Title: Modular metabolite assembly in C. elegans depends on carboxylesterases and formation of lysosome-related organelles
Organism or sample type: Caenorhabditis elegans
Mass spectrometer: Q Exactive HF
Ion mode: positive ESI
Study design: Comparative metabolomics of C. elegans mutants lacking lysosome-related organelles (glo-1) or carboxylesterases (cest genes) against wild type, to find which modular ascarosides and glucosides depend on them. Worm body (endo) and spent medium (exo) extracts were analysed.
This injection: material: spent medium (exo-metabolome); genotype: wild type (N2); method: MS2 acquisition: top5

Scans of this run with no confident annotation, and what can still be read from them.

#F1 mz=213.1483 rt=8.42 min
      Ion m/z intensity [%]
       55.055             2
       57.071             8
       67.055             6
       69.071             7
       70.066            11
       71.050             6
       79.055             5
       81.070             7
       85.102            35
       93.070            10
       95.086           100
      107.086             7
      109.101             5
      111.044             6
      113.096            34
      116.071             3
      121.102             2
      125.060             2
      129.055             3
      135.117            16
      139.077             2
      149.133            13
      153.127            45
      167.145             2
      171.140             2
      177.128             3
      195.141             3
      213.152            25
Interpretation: Losses from the precursor: C2H4O2 to 153.127, CH2O2 + H2O to 149.133. Fragments with one fitting formula: 153.127 C10H17O+, 149.133 C11H17+, 135.117 C10H15+, 113.096 C7H13O+, 111.044 C6H7O2+, 107.086 C8H11+, 95.086 C7H11+, 93.070 C7H9+, 85.102 C6H13+, 81.070 C6H9+, 71.050 C4H7O+, 69.071 C5H9+, 67.055 C5H7+.

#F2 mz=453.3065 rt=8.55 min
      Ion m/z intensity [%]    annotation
       51.968             2
       57.039             2
       70.066            75      C4H8N+
       84.081             4
       86.097             4
       96.884             2
       98.097            13     C6H12N+
      112.112            55     C7H14N+
      131.118             4
      154.159            11    C10H20N+
      169.134             6   C9H17N2O+
      183.186             4   C11H23N2+
      211.181            61  C12H23N2O+
      215.139           100 C10H19N2O3+
      223.145             3
      239.176            16 C13H23N2O2+
      338.938             3
      340.223             6 C17H30N3O4+ (C6H11NO lost)
      371.393             3
      443.514             3
Interpretation: Ion C23H41N4O5+, likely [M+H]+ of C23H40N4O5; structure open.

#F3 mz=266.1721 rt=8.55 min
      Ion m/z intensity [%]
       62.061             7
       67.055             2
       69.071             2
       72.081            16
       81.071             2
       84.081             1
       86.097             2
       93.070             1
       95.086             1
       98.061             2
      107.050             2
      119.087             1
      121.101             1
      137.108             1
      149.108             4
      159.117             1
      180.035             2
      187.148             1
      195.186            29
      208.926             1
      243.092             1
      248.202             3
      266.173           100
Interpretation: Composition C13H25NNaO3+; not identified further. Another ion of the same compound would help confirm this.

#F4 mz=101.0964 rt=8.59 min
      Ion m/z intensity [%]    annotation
       53.039             1
       55.055            68 C4H7+ (C2H6O lost)
       57.071             4 C4H9+ (C2H4O lost)
       59.050             9 C3H7O+ (C3H6 lost)
       59.931             2
       72.938             2
       83.050             1
       83.086           100 C6H11+ (H2O lost)
      101.096            21 C6H13O+ (precursor)
Interpretation: Ion C6H13O+, likely [M+H]+ of C6H12O; structure open.

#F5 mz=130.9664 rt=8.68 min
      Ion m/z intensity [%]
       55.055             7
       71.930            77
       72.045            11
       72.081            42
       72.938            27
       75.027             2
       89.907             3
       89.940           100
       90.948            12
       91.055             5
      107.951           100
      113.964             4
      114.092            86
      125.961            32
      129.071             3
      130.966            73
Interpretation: Likely inorganic or metal-containing ion.

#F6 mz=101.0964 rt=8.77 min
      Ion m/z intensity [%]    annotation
       55.055            71 C4H7+ (C2H6O lost)
       57.071             3
       59.050             9 C3H7O+ (C3H6 lost)
       59.931             1
       60.045             1
       72.938             1
       83.086           100 C6H11+ (H2O lost)
      101.096            20 C6H13O+ (precursor)
Interpretation: Ion C6H13O+, likely [M+H]+ of C6H12O; structure open.

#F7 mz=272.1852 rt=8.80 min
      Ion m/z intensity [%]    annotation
       62.061            88     C2H8NO+
       71.050             3
       81.070             9 C6H9+ (C8H17NO4 lost)
       84.081             9 C5H10N+ (C9H16O4 lost)
       85.065             3
       86.097            11 C5H12N+ (C9H14O4 lost)
       90.055            15 C3H8NO2+ (C11H18O2 lost)
       95.086             3
       97.065             3
      105.070             6 C8H9+ (C6H17NO4 lost)
      109.065             4 C7H9O+ (C7H17NO3 lost)
      111.044             5 C6H7O2+ (C8H19NO2 lost)
      119.085             4 C9H11+ (C5H15NO4 lost)
      123.117             4 C9H15+ (C5H11NO4 lost)
      133.101             5 C10H13+ (C4H13NO4 lost)
      147.117            42 C11H15+ (C3H11NO4 lost)
      157.101             6 C12H13+ (C2H13NO4 lost)
      165.127            16 C11H17O+ (C3H9NO3 lost)
      172.133             3
      175.112            22 C12H15O+ (C2H11NO3 lost)
      192.139             4
      193.122            26 C12H17O2+ (C2H9NO2 lost)
      229.143            11 C12H21O4+ (C2H5N lost)
      236.164            38 C14H22NO2+ (2 H2O lost)
      237.149             3
      254.175           100 C14H24NO3+ (H2O lost)
      255.153             6
      272.183            13 C14H26NO4+ (precursor)
Interpretation: Ion C14H26NO4+, likely [M+H]+ of C14H25NO4; structure open.

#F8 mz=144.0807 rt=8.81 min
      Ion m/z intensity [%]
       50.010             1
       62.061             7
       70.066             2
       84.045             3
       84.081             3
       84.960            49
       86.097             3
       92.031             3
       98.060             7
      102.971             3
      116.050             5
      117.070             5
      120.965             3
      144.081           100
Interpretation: Tentative composition C10H10N+.

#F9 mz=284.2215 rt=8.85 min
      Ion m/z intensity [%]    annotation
       57.052             5
       62.061           100     C2H8NO+
       67.055             9       C5H7+
       81.070            13       C6H9+
       84.081            14     C5H10N+
       86.097             8 C5H12N+ (C11H18O3 lost)
       92.038            11
       95.086            15 C7H11+ (C9H19NO3 lost)
       97.065             6 C6H9O+ (C10H21NO2 lost)
      107.087             7 C8H11+ (C8H19NO3 lost)
      109.101             9 C8H13+ (C8H17NO3 lost)
      113.060             7 C6H9O2+ (C10H21NO lost)
      121.101            14 C9H13+ (C7H17NO3 lost)
      133.101            11 C10H13+ (C6H17NO3 lost)
      147.117             9 C11H15+ (C5H15NO3 lost)
      167.071            13
      187.148            23 C14H19+ (C2H11NO3 lost)
      195.175            32 C13H23O+ (C3H7NO2 lost)
      223.169            15
      266.128            12
      266.212            48 C16H28NO2+ (H2O lost)
      284.224            23 C16H30NO3+ (precursor)
Interpretation: Ion C16H30NO3+, likely [M+H]+ of C16H29NO3; structure open.

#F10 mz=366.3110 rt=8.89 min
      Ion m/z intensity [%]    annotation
       67.971             3
       70.104             3
       72.082             4     C4H10N+
       84.082             5     C5H10N+
       86.097            22     C5H12N+
      177.054             3
      180.190             3
      207.150             5 C12H19N2O+ (C9H21NO lost)
      281.222            49 C16H29N2O2+ (C5H11N lost)
      295.208             4
      295.239            12 C17H31N2O2+ (C4H9N lost)
      366.312           100 C21H40N3O2+ (precursor)
Interpretation: Tentative composition C21H40N3O2+.
Structure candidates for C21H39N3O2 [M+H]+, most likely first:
  CCC1CN(C(=O)C(C)(C)C)CCC1CC(=O)NCCN1CCCCC1, p=27%
  something else, p=73%

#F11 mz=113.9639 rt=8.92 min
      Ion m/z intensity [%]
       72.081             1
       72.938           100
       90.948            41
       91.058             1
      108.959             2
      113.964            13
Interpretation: Reads as iron adduct ion (FeC2H4NO+).

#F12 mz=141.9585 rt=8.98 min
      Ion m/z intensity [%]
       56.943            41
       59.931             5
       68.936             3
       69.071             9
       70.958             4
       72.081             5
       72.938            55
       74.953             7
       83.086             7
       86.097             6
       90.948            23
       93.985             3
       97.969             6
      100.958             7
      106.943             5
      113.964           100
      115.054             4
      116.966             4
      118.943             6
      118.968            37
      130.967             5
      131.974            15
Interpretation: Likely inorganic or metal-containing ion.

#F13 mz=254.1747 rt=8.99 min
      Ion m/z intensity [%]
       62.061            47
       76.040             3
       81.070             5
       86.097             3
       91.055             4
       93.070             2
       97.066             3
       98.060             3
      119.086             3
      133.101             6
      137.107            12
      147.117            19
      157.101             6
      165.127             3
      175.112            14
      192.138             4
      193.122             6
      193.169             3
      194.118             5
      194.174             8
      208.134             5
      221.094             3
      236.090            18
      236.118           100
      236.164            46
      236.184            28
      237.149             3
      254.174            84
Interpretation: Tentative composition C14H24NO3+.

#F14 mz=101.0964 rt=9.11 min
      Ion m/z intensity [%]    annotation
       53.039             2
       55.055            82 C4H7+ (C2H6O lost)
       56.966             2
       57.071             3
       59.050            12 C3H7O+ (C3H6 lost)
       59.931             2
       72.938             2
       83.086           100 C6H11+ (H2O lost)
       89.002             1
      101.096            19 C6H13O+ (precursor)
Interpretation: Ion C6H13O+, likely [M+H]+ of C6H12O; structure open.

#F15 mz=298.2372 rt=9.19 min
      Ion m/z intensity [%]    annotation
       62.061           100     C2H8NO+
       67.055             4
       71.050             4      C4H7O+
       81.070             7       C6H9+
       84.081             2
       85.066             2
       86.097             2
       93.070             3
       95.086             7      C7H11+
      107.086             4
      109.102             5 C8H13+ (C9H19NO3 lost)
      121.101             7 C9H13+ (C8H19NO3 lost)
      123.117             2
      133.101             5 C10H13+ (C7H19NO3 lost)
      135.117             8 C10H15+ (C7H17NO3 lost)
      145.101             3
      147.117             5 C11H15+ (C6H17NO3 lost)
      153.102             4
      159.117             4
      201.164             7 C15H21+ (C2H11NO3 lost)
      219.174             5 C15H23O+ (C2H9NO2 lost)
      237.185             3
      262.216             3
      275.058             3
      280.227            38
      281.212             5 C17H29O3+ (NH3 lost)
      284.029             2
      298.237            10 C17H32NO3+ (precursor)
Interpretation: Tentatively the lipid NAE 15:2;O (C17H31NO3, [M+H]+).

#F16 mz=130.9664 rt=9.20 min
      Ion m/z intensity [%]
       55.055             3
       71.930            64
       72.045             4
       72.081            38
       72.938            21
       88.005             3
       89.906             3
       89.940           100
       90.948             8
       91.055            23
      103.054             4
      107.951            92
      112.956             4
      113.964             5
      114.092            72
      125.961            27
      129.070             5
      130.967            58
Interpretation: Likely inorganic or metal-containing ion.

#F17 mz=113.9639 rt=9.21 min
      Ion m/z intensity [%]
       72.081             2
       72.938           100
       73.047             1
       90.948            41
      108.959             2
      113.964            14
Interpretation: Reads as iron adduct ion (FeC2H4NO+).

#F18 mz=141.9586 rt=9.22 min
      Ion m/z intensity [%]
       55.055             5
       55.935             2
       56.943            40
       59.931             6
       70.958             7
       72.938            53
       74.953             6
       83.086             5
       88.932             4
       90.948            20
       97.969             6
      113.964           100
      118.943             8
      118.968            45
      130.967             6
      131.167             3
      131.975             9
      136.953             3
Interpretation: Likely inorganic or metal-containing ion.

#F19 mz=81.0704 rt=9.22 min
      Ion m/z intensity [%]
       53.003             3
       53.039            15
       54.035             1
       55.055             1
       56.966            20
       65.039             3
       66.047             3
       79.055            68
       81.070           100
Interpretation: Losses from the precursor: C2H4 to 53.039. Fragments with one fitting formula: 79.055 C6H7+.
